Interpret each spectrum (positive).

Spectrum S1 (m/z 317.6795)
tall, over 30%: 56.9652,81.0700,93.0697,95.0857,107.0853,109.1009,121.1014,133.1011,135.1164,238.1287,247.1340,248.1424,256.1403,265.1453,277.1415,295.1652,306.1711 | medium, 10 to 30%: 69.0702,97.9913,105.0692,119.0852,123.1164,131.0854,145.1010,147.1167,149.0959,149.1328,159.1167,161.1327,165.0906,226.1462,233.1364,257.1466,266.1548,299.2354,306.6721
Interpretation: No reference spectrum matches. No formula scored well. Low-mass fragments fit 109.1009 C8H13+, 107.0853 C8H11+, 105.0692 C8H9+, 95.0857 C7H11+, 93.0697 C7H9+, 81.0700 C6H9+, 69.0702 C5H9+. tR 4.2 min.

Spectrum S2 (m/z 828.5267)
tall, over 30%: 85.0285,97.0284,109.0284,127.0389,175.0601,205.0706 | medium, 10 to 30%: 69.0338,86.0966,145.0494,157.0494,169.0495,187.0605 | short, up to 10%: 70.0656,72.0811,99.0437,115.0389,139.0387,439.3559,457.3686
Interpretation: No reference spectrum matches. No formula scored well. Low-mass fragments fit 115.0389 C5H7O3+, 86.0966 C5H12N+, 85.0285 C4H5O2+, 69.0338 C4H5O+. tR 4.4 min.

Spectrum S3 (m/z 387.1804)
tall, over 30%: 105.0699 [C8H9+] | medium, 10 to 30%: 229.1082 [C11H17O5+] | short, up to 10%: 106.0730,121.0647 [C8H9O+],230.1155,231.1241,323.2359,369.2421
Interpretation: Likely formula C22H26O6 ([M+H]+, ion C22H27O6+). tR 4.5 min.
Candidates for C22H26O6 [M+H]+, with the chance of each: Cc1ccc(C2OC3COC(c4ccc(C)cc4)OC3C(C(O)CO)O2)cc1: 0.51; Cc1ccc(C2OCC(C3OC(c4ccc(C)cc4)OC3C(O)CO)O2)cc1: 0.05; Cc1ccc(C2OCC(C(O)C(O)C3COC(c4ccc(C)cc4)O3)O2)cc1: 0.04; not listed: 0.40

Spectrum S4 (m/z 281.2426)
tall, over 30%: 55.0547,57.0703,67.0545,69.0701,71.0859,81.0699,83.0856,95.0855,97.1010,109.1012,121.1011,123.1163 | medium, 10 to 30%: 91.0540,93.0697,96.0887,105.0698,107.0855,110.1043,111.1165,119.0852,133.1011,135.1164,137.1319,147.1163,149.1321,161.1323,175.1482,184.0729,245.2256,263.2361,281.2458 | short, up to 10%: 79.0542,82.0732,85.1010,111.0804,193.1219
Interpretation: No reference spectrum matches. No formula scored well. Low-mass fragments fit 81.0699 C6H9+, 79.0542 C6H7+, 71.0859 C5H11+, 69.0701 C5H9+, 67.0545 C5H7+, 57.0703 C4H9+, 55.0547 C4H7+. tR 5.1 min.

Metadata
Organism or sample type: Mus musculus
Acquired on: Q Exactive
Sample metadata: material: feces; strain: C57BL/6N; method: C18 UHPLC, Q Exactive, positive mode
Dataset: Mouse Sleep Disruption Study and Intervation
Keywords: Sleep Disruption
Repository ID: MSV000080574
